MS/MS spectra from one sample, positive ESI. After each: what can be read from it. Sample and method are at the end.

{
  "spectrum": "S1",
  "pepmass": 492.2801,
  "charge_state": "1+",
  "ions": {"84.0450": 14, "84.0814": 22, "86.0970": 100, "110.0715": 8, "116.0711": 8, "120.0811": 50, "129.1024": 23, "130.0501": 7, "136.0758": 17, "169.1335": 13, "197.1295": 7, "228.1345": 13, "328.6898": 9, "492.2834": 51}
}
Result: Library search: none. Formula: undetermined. Low-mass fragments fit 136.0758 C8H10NO+, 130.0501 C5H8NO3+, 129.1024 C6H13N2O+, 120.0811 C8H10N+, 116.0711 C5H10NO2+, 110.0715 C5H8N3+, 86.0970 C5H12N+, 84.0814 C5H10N+, 84.0450 C4H6NO+. Often a marker: 136.0758 (tyrosine immonium), 120.0811 (phenylalanine immonium), 86.0970 (leucine or isoleucine immonium); isomers are possible. Elutes at 4.3 min.

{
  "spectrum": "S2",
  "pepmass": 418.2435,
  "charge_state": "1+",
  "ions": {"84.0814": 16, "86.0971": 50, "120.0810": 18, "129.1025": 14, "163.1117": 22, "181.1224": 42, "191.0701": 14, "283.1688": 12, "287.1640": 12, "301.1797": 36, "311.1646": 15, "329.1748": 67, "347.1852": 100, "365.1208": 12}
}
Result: Tentative composition C20H36NO8+. This scan alone may not settle the call. (p = 0.79). Elutes at 4.5 min.
Annotated peaks: 347.1852 C20H27O5+; 329.1748 C20H25O4+; 301.1797 C19H25O3+; 287.1640 C18H23O3+; 283.1688 C19H23O2+; 191.0701 C11H11O3+; 181.1224 C11H17O2+; 163.1117 C11H15O+

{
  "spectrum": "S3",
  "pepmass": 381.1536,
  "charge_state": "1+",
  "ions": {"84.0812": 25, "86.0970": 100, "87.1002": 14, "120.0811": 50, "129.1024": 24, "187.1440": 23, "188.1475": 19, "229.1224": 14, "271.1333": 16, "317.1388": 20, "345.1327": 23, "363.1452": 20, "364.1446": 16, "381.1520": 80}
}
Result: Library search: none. Formula: undetermined. Precursor loses 2 H2O to 345.1327, CH2O2 + H2O to 317.1388. Low-mass fragments fit 129.1024 C6H13N2O+, 120.0811 C8H10N+, 86.0970 C5H12N+, 84.0812 C5H10N+. Often a marker: 120.0811 (phenylalanine immonium), 86.0970 (leucine or isoleucine immonium), 84.0812 (lysine or pipecolate immonium); isomers are possible. Elutes at 4.5 min.

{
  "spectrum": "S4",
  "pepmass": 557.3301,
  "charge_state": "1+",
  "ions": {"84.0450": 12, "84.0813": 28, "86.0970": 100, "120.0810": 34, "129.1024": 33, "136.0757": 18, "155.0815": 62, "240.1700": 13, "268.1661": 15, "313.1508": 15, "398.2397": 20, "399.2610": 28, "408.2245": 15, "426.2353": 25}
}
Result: C25H45N6O8+; most likely C25H44N6O8 as [M+H]+. No structure assigned. Class: Polypeptides. This scan alone may not settle the call. (p = 0.84). Elutes at 4.5 min.
Annotated peaks: 426.2353 C19H32N5O6+; 408.2245 C19H30N5O5+; 399.2610 C19H35N4O5+; 398.2397 C18H32N5O5+; 313.1508 C13H21N4O5+; 268.1661 C13H22N3O3+; 240.1700 C12H22N3O2+; 155.0815 C7H11N2O2+; 136.0757 C8H10NO+; 129.1024 C6H13N2O+; 120.0810 C8H10N+; 86.0970 C5H12N+; 84.0813 C5H10N+; 84.0450 C4H6NO+

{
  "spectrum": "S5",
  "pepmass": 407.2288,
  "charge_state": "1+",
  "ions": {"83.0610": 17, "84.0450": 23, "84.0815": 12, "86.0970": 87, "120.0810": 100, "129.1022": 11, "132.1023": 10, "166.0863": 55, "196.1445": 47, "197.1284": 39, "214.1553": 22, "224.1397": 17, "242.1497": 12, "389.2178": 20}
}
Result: [M+H]+ of C20H30N4O5; a weak lead is Gln-Leu-Phe, CC(C)CC(NC(=O)C(N)CCC(N)=O)C(=O)NC(Cc1ccccc1)C(=O)O or something close to it. (p = 0.52). Elutes at 4.5 min.
Ranked candidates for C20H30N4O5 [M+H]+: Gln-Leu-Phe, CC(C)CC(NC(=O)C(N)CCC(N)=O)C(=O)NC(Cc1ccccc1)C(=O)O 0.21; Gln-Ile-Phe, CCC(C)C(NC(=O)C(N)CCC(N)=O)C(=O)NC(Cc1ccccc1)C(=O)O 0.07; none of these 0.72
Annotated peaks: 389.2178 C20H29N4O4+; 242.1497 C11H20N3O3+; 224.1397 C11H18N3O2+; 214.1553 C10H20N3O2+; 197.1284 C10H17N2O2+; 196.1445 C10H18N3O+; 166.0863 C9H12NO2+; 132.1023 C6H14NO2+; 129.1022 C6H13N2O+; 120.0810 C8H10N+; 86.0970 C5H12N+; 84.0815 C5H10N+; 84.0450 C4H6NO+; 83.0610 C4H7N2+

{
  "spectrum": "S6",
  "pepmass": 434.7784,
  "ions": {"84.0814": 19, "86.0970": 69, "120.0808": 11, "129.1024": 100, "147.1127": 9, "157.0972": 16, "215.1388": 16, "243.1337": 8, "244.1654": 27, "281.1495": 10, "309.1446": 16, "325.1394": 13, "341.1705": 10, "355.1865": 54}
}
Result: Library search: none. Formula: undetermined. Low-mass fragments fit 157.0972 C7H13N2O2+, 147.1127 C6H15N2O2+, 129.1024 C6H13N2O+, 120.0808 C8H10N+, 86.0970 C5H12N+, 84.0814 C5H10N+. Often a marker: 86.0970 (leucine or isoleucine immonium), 84.0814 (lysine or pipecolate immonium); isomers are possible. Elutes at 4.7 min.

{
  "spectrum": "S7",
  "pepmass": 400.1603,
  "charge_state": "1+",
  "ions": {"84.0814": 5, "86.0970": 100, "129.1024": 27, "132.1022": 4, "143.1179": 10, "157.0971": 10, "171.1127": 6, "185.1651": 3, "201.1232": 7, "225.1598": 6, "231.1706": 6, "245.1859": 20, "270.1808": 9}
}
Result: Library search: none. Formula: undetermined. Low-mass fragments fit 157.0971 C7H13N2O2+, 143.1179 C7H15N2O+, 129.1024 C6H13N2O+, 86.0970 C5H12N+. Often a marker: 86.0970 (leucine or isoleucine immonium); isomers are possible. Elutes at 4.7 min.

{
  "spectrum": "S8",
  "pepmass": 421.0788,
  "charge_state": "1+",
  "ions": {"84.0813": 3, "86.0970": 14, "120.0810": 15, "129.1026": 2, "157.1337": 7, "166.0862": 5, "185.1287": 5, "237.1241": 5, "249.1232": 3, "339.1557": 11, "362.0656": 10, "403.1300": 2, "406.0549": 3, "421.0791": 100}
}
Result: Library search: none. Formula: undetermined. Low-mass fragments fit 157.1337 C8H17N2O+, 129.1026 C6H13N2O+, 120.0810 C8H10N+, 86.0970 C5H12N+, 84.0813 C5H10N+. Often a marker: 120.0810 (phenylalanine immonium), 86.0970 (leucine or isoleucine immonium), 84.0813 (lysine or pipecolate immonium); isomers are possible. Elutes at 4.7 min.

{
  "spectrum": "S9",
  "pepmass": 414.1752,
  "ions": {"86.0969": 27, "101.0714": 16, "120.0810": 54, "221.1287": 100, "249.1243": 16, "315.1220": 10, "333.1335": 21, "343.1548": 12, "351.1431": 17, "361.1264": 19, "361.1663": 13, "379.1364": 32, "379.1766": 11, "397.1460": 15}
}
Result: The ion is C19H28NO9+. This scan alone may not settle the call. Elutes at 4.9 min.

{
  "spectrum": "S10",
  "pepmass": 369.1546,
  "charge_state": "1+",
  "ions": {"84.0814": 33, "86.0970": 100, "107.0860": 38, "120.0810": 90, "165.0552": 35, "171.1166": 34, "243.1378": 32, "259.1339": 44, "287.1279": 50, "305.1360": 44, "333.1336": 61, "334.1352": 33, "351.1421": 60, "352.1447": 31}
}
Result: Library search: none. Formula candidates: C19H21N4O4+ (85% of fragment height). Precursor loses 2 H2O to 333.1336. Low-mass fragments fit 171.1166 C13H15+, 120.0810 C8H10N+, 107.0860 C8H11+, 86.0970 C5H12N+, 84.0814 C5H10N+. Often a marker: 120.0810 (phenylalanine immonium), 86.0970 (leucine or isoleucine immonium), 84.0814 (lysine or pipecolate immonium); isomers are possible. Elutes at 4.9 min.

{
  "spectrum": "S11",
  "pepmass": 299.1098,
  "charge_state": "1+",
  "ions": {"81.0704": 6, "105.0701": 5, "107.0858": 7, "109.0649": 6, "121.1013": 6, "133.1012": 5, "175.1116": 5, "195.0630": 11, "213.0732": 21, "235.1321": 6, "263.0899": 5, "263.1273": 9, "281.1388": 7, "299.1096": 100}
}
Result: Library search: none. Formula: undetermined. Precursor loses 2 H2O to 263.0899. Low-mass fragments fit 133.1012 C10H13+, 121.1013 C9H13+, 109.0649 C7H9O+, 107.0858 C8H11+, 105.0701 C8H9+, 81.0704 C6H9+. Elutes at 5.0 min.

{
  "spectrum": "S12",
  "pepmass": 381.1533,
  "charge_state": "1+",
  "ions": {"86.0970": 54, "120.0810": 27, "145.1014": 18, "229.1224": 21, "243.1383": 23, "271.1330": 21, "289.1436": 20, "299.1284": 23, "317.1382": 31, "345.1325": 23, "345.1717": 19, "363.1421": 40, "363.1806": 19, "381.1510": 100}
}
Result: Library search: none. Formula candidates: C18H22N4NaO4+ (86% of fragment height). Precursor loses H2O to 363.1421, 2 H2O to 345.1325, CH2O2 + H2O to 317.1382. Low-mass fragments fit 145.1014 C11H13+, 120.0810 C8H10N+, 86.0970 C5H12N+. Often a marker: 120.0810 (phenylalanine immonium), 86.0970 (leucine or isoleucine immonium); isomers are possible. Elutes at 5.0 min.

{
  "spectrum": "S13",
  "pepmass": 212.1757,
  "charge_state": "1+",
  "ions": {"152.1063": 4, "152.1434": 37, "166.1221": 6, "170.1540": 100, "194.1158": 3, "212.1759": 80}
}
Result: C11H22N3O+; most likely C11H21N3O as [M+H]+. No structure assigned. (p = 0.81). Elutes at 5.1 min.
Annotated peaks: 212.1759 precursor; 170.1540 C10H20NO+; 166.1221 C10H16NO+; 152.1434 C10H18N+

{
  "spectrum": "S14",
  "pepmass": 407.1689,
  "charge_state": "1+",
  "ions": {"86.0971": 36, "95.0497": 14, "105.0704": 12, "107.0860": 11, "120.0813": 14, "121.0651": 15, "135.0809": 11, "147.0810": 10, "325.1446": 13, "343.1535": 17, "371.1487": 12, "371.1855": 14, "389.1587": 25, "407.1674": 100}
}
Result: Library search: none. Formula candidates: C20H24N4NaO4+ (95% of fragment height). Precursor loses H2O to 389.1587, 2 H2O to 371.1487, CH2O2 + H2O to 343.1535. Low-mass fragments fit 135.0809 C9H11O+, 121.0651 C8H9O+, 120.0813 C8H10N+, 107.0860 C8H11+, 105.0704 C8H9+, 95.0497 C6H7O+, 86.0971 C5H12N+. Often a marker: 120.0813 (phenylalanine immonium), 86.0971 (leucine or isoleucine immonium); isomers are possible. Elutes at 5.2 min.

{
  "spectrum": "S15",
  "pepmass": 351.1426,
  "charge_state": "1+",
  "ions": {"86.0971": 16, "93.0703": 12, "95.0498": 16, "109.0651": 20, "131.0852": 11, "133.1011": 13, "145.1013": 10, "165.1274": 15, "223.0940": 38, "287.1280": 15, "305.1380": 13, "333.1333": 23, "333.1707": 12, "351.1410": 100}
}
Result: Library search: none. Formula: undetermined. Precursor loses H2O to 333.1333, CH2O2 to 305.1380, CH2O2 + H2O to 287.1280. Low-mass fragments fit 165.1274 C11H17O+, 145.1013 C11H13+, 133.1011 C10H13+, 131.0852 C10H11+, 109.0651 C7H9O+, 95.0498 C6H7O+, 93.0703 C7H9+, 86.0971 C5H12N+. Often a marker: 86.0971 (leucine or isoleucine immonium); isomers are possible. Elutes at 5.4 min.

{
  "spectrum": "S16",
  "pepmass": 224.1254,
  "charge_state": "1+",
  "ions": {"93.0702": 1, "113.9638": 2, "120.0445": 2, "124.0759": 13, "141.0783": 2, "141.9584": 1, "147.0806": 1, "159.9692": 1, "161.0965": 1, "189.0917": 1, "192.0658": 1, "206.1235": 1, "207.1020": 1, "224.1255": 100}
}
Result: C10H19NNaO3+; most likely C10H19NO3 as [M+Na]+. No structure assigned. Class: Fatty Acyls. This ion alone may not settle the call. (p = 0.90). Elutes at 5.4 min.
Annotated peaks: 224.1255 precursor; 147.0806 C10H11O+; 124.0759 C7H10NO+; 93.0702 C7H9+

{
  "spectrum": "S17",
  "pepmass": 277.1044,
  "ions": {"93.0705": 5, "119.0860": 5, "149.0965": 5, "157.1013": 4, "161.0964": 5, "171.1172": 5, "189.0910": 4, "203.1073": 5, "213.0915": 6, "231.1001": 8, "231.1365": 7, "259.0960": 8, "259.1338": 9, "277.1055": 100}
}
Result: Tentative composition C13H18NaO5+. (p = 0.60). Elutes at 5.5 min.
Annotated peaks: 277.1055 precursor; 231.1001 C12H16NaO3+; 203.1073 C13H15O2+; 189.0910 C12H13O2+; 161.0964 C11H13O+; 157.1013 C12H13+; 149.0965 C10H13O+; 119.0860 C9H11+; 93.0705 C7H9+

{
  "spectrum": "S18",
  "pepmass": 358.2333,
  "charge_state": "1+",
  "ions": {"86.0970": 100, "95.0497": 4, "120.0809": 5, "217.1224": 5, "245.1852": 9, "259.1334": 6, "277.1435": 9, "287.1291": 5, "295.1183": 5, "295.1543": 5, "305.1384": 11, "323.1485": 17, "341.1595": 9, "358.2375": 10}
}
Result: Tentative composition C17H32N3O5+. (p = 0.58). Elutes at 5.5 min.
Annotated peaks: 358.2375 precursor; 245.1852 C12H25N2O3+; 217.1224 C14H17O2+; 120.0809 C8H10N+; 95.0497 C6H7O+; 86.0970 C5H12N+

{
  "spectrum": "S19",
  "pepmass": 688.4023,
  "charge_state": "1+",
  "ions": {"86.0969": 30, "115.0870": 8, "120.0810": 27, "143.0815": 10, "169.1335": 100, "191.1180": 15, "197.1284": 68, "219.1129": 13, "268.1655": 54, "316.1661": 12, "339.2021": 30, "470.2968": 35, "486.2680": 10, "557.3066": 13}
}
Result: C34H54N7O8+; most likely C34H53N7O8 as [M+H]+. No structure assigned. Class: Polypeptides. (p = 0.89). Elutes at 5.5 min.
Annotated peaks: 557.3066 C28H41N6O6+; 486.2680 C20H36N7O7+; 470.2968 C22H40N5O6+; 316.1661 C17H22N3O3+; 268.1655 C13H22N3O3+; 219.1129 C12H15N2O2+; 197.1284 C10H17N2O2+; 191.1180 C11H15N2O+; 169.1335 C9H17N2O+; 143.0815 C6H11N2O2+; 120.0810 C8H10N+; 115.0870 C5H11N2O+; 86.0969 C5H12N+

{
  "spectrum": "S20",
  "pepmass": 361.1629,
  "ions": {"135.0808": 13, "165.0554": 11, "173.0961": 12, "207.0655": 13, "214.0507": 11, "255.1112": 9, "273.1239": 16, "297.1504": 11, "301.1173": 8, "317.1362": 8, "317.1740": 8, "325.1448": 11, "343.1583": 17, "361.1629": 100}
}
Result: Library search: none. Formula: undetermined. Precursor loses CO2 to 317.1740. Low-mass fragments fit 135.0808 C9H11O+. Elutes at 5.6 min.

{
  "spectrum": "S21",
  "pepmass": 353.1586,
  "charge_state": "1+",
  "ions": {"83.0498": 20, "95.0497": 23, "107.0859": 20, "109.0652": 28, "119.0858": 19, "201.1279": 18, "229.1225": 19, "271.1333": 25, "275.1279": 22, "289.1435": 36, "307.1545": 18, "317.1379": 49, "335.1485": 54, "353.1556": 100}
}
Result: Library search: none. Formula: undetermined. Precursor loses H2O to 335.1485, 2 H2O to 317.1379, CH2O2 to 307.1545, CH2O2 + H2O to 289.1435. Low-mass fragments fit 119.0858 C9H11+, 109.0652 C7H9O+, 107.0859 C8H11+, 95.0497 C6H7O+, 83.0498 C5H7O+. Elutes at 5.6 min.

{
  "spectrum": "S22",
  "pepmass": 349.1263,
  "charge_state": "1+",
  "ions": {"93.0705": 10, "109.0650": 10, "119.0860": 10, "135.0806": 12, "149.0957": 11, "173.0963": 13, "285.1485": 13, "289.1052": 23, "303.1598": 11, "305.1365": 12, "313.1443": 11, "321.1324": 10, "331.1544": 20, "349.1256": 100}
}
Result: Tentative composition C16H22NaO7+. (p = 0.58). Elutes at 5.8 min.
Annotated peaks: 349.1256 precursor; 321.1324 C15H22NaO6+; 305.1365 C15H22NaO5+; 289.1052 C14H18NaO5+; 173.0963 C12H13O+; 149.0957 C10H13O+; 135.0806 C9H11O+; 119.0860 C9H11+; 109.0650 C7H9O+; 93.0705 C7H9+

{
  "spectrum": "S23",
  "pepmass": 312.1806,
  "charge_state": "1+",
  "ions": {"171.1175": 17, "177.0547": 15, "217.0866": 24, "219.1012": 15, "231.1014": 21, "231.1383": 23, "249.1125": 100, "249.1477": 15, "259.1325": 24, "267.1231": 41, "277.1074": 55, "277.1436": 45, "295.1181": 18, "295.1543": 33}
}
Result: Tentative composition C16H26NO5+. (p = 0.88). Elutes at 5.8 min.
Annotated peaks: 295.1543 C16H23O5+; 277.1436 C16H21O4+; 267.1231 C14H19O5+; 259.1325 C16H19O3+; 249.1477 C15H21O3+; 249.1125 C14H17O4+; 231.1383 C15H19O2+; 231.1014 C14H15O3+; 219.1012 C13H15O3+; 217.0866 C13H13O3+; 171.1175 C13H15+

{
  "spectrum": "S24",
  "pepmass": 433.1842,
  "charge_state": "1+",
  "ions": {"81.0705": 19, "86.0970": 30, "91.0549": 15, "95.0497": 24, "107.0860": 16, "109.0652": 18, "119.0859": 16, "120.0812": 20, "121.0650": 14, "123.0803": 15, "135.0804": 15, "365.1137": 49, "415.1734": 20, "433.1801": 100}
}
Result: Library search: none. Formula candidates: C22H26N4NaO4+ (96% of fragment height). Precursor loses H2O to 415.1734. Low-mass fragments fit 135.0804 C9H11O+, 123.0803 C8H11O+, 121.0650 C8H9O+, 120.0812 C8H10N+, 119.0859 C9H11+, 109.0652 C7H9O+, 107.0860 C8H11+, 95.0497 C6H7O+, 91.0549 C7H7+, 86.0970 C5H12N+, 81.0705 C6H9+. Often a marker: 120.0812 (phenylalanine immonium), 91.0549 (benzyl or tropylium), 86.0970 (leucine or isoleucine immonium); isomers are possible. Elutes at 5.9 min.

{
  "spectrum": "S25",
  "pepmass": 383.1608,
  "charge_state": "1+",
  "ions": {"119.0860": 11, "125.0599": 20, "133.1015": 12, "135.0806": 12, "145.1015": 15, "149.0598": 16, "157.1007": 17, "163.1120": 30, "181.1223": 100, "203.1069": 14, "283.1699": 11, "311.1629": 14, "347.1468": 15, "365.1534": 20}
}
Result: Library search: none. Formula candidates: C21H23N2O5+ (81% of fragment height). Low-mass fragments fit 163.1120 C11H15O+, 157.1007 C12H13+, 145.1015 C11H13+, 135.0806 C9H11O+, 133.1015 C10H13+, 125.0599 C7H9O2+, 119.0860 C9H11+. Elutes at 5.9 min.

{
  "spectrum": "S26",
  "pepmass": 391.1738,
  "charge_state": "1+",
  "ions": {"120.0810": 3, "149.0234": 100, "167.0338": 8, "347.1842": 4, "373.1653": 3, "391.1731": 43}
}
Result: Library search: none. Formula candidates: C21H27O7+ (88% of fragment height). Top candidate: [M+H]+ of C21H26O7. If C21H27O7+: fragment formulas: 167.0338 C8H7O4+, 149.0234 C8H5O3+. Elutes at 6.0 min.

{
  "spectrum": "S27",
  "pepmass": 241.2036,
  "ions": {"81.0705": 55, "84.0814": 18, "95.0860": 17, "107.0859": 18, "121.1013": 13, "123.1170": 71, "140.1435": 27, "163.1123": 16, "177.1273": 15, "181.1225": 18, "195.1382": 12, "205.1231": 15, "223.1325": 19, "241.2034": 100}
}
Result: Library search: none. Formula: undetermined. Low-mass fragments fit 140.1435 C9H18N+, 84.0814 C5H10N+. Often a marker: 84.0814 (lysine or pipecolate immonium); isomers are possible. Elutes at 6.0 min.

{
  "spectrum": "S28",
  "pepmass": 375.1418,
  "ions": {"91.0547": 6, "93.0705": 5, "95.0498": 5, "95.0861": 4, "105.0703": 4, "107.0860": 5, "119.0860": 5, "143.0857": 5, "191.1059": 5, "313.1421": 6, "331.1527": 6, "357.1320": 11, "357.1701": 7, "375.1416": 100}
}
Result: Tentative composition C18H24NaO7+. (p = 0.83). Elutes at 6.2 min.
Annotated peaks: 375.1416 precursor; 357.1320 C18H22NaO6+; 331.1527 C17H24NaO5+; 313.1421 C17H22NaO4+; 191.1059 C12H15O2+; 143.0857 C11H11+; 119.0860 C9H11+; 107.0860 C8H11+; 105.0703 C8H9+; 95.0861 C7H11+; 95.0498 C6H7O+; 93.0705 C7H9+; 91.0547 C7H7+

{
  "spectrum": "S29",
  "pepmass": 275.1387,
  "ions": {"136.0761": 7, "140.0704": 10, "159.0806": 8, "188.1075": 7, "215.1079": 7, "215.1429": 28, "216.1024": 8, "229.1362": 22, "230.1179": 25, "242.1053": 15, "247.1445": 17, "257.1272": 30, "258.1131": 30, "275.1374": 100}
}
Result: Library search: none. Formula: undetermined. Precursor loses NH3 to 258.1131, CO to 247.1445, CH3NO to 230.1179. Low-mass fragments fit 136.0761 C8H10NO+. Often a marker: 136.0761 (tyrosine immonium); isomers are possible. Elutes at 6.3 min.

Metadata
Source given for the study: environmental samples
Acquired on: Q Exactive
Preparation in this study: Seawater organic matter extracted (PPL solid phase extraction); LC-MS/MS on Q Exactive, positive mode, DDA versus IODA acquisition.
Sample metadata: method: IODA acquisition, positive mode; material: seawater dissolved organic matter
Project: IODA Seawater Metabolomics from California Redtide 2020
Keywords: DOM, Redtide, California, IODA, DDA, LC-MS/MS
